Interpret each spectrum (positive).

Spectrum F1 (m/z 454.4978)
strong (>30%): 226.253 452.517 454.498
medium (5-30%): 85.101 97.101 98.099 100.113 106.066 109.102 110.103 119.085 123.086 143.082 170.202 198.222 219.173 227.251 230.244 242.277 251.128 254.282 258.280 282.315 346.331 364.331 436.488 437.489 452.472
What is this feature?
Best ion formula, uncertain: C30H64NO+. Retention time: 10.6 min.

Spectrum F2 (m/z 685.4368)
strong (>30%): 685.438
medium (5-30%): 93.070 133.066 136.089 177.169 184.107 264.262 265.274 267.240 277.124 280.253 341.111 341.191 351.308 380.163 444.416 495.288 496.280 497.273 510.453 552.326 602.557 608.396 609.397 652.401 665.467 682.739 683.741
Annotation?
The ion is C42H63NaO4P+. Another ion of the same compound would help confirm this. Retention time: 10.6 min.

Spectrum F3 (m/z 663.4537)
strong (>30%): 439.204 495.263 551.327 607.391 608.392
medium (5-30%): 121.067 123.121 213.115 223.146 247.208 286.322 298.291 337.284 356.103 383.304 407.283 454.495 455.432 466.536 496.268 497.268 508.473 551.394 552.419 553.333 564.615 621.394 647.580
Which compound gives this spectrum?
[M+H]+ of C42H63O4P; best candidate, uncertain: Tris(2,4-di-tert-butylphenyl)phosphate, CC(C)(C)c1ccc(OP(=O)(Oc2ccc(C(C)(C)C)cc2C(C)(C)C)Oc2ccc(C(C)(C)C)cc2C(C)(C)C)c(C(C)(C)C)c1. Some main peaks are unassigned, so the spectrum may be mixed. Retention time: 10.6 min.

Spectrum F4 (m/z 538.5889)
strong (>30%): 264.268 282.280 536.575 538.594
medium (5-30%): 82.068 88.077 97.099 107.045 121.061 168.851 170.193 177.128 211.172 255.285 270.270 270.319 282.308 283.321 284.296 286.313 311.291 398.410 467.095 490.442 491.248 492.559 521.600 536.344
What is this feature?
Best ion formula, uncertain: C36H76NO+. A better scan would help confirm this. Retention time: 11.0 min.

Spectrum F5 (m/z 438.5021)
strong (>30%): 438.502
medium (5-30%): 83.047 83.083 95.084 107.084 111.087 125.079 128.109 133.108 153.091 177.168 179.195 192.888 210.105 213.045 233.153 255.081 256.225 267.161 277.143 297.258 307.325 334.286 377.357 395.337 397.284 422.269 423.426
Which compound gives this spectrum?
Best ion formula, uncertain: C30H64N+. A better scan would help confirm this. Some main peaks are unassigned, so the spectrum may be mixed. Retention time: 11.0 min.

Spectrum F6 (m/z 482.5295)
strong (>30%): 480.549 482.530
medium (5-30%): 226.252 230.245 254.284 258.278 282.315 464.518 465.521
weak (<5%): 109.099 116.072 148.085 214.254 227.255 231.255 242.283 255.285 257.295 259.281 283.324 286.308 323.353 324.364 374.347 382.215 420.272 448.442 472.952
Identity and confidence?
Ion C32H68NO+, likely [M+H]+ of C32H67NO; structure open. Retention time: 11.2 min.

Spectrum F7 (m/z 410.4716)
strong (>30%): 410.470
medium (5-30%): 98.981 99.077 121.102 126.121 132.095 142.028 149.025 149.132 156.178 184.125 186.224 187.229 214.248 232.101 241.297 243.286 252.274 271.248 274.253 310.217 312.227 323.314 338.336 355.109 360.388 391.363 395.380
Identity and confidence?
Best ion formula, uncertain: C28H60N+. A better scan would help confirm this. Retention time: 11.3 min.

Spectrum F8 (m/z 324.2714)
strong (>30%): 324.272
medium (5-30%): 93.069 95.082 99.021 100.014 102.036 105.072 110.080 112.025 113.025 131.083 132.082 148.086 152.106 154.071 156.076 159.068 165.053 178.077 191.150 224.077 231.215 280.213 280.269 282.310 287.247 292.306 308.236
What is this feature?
Small ions: 132.082 C9H10N+, 93.069 C7H9+. Retention time: 11.5 min.

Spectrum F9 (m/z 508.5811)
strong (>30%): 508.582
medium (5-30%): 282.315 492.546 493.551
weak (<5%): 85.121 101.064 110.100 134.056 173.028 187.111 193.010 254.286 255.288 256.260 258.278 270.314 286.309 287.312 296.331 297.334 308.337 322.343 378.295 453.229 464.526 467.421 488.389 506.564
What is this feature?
Best ion formula, uncertain: C35H74N+. Retention time: 11.5 min.

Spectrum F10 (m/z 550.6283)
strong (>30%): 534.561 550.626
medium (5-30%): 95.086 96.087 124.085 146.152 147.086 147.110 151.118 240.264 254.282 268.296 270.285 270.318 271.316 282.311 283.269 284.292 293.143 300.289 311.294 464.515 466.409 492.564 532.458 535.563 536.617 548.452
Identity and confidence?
Best ion formula, uncertain: C38H80N+. Retention time: 11.5 min.

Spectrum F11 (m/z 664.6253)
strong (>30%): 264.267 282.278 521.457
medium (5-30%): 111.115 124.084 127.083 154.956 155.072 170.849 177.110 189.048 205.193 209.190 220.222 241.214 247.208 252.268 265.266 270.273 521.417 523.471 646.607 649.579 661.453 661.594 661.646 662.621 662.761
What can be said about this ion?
Probably Cer 42:2;O3, C42H81NO4, as [M+H]+. Retention time: 11.5 min.

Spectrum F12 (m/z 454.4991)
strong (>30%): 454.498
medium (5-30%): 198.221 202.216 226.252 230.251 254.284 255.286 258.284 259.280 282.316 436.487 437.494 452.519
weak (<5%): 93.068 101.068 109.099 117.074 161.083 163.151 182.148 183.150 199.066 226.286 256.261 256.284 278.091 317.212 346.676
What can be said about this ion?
The ion is C30H64NO+. A better scan would help confirm this. Retention time: 11.6 min.

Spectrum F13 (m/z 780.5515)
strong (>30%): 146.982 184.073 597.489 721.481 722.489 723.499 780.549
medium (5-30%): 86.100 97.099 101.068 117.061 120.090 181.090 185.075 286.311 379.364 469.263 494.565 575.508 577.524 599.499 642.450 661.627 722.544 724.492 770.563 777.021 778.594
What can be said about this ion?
Best ion formula, uncertain: C42H80NNaO8P+. Likely class: Glycerophospholipids. Retention time: 11.7 min.
Peaks: 146.982 C2H5NaO4P+ | 286.311 C18H40NO+ | 494.565 C34H72N+ | 597.489 C39H65O4+ | 599.499 C37H68NaO4+ | 721.481 C39H71NaO8P+ (C3H9N lost) | 722.489 C39H72NaO8P+• | 724.492 C38H72NNaO8P+ (C4H8 lost) | 780.549 C42H80NNaO8P+ precursor

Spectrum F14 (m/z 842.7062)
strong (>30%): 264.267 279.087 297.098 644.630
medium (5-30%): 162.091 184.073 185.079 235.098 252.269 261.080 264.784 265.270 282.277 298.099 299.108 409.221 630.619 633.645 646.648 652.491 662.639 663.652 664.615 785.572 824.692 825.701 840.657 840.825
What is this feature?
Probably HexCer 43:1;O3, C49H95NO9, as [M+H]+. Retention time: 11.7 min.
Peaks: 162.091 C10H12NO+ | 184.073 C9H12O4+• | 235.098 C16H13NO+• | 252.269 C17H34N+ | 264.267 C18H34N+ | 279.087 C14H15O6+ | 282.277 C18H36NO+ | 297.098 C14H17O7+ | 409.221 C22H33O7+ | 630.619 C42H80NO2+ | 644.630 C43H82NO2+ | 646.648 C43H84NO2+ | 662.639 C47H82O+• | 664.615 C46H80O2+• | 824.692 C49H94NO8+ (H2O lost)

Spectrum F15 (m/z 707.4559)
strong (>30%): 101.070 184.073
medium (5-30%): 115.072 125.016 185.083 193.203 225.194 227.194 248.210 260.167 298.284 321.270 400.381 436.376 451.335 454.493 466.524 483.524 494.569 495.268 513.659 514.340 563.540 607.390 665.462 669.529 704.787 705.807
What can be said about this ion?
Small ions: 101.070 C4H9N2O+. Retention time: 12.0 min.

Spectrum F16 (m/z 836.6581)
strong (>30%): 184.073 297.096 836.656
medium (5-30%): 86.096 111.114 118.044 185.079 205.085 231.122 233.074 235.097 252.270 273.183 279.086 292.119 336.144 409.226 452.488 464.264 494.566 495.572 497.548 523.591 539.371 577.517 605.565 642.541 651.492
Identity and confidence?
Best ion formula, uncertain: C49H91NO7P+. A better scan would help confirm this. Retention time: 12.0 min.

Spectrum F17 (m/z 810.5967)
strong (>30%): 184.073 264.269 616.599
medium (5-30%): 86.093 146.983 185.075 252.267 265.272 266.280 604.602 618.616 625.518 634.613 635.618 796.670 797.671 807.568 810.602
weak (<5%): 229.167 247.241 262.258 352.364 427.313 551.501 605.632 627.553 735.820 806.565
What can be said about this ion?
Probably PC 38:4, C46H84NO8P, as [M+H]+. Retention time: 12.1 min.
Peaks: 184.073 C5H15NO4P+ | 247.241 C18H31+ | 252.267 C17H34N+ | 264.269 C18H34N+ | 551.501 C35H67O4+ | 604.602 C40H78NO2+ | 616.599 C41H78NO2+ | 618.616 C41H80NO2+ | 634.613 C41H80NO3+ | 810.602 C46H85NO8P+ precursor

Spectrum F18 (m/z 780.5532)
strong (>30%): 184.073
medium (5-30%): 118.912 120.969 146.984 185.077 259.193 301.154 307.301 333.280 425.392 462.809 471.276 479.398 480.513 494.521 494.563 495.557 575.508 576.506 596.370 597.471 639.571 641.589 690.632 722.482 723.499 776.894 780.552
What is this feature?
Ion C44H79NO8P+, likely [M+H]+ of C44H78NO8P; structure open. Likely class: Glycerophospholipids. Retention time: 12.1 min.
Peaks: 120.969 C2H2O4P+ | 146.984 C4H4O4P+ | 184.073 C5H15NO4P+ | 301.154 C15H26O4P+ | 333.280 C22H37O2+ | 480.513 C32H66NO+ | 494.563 C34H72N+ | 596.370 C32H55NO7P+ | 639.571 C43H75O3+ | 641.589 C43H77O3+ | 780.552 C44H79NO8P+ precursor

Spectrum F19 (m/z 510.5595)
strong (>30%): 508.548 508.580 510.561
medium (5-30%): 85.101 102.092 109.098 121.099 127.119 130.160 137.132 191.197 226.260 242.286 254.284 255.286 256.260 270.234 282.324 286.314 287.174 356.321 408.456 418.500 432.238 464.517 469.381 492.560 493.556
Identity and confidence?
Best ion formula, uncertain: C34H72NO+. A better scan would help confirm this. Retention time: 12.1 min.

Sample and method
Source given for the study: Pseudomonas aeruginosa group
Acquired on: maXis
Setting: pH 8
Material: sputum culture in artificial CF medium
Title: WinCF pH Experiments
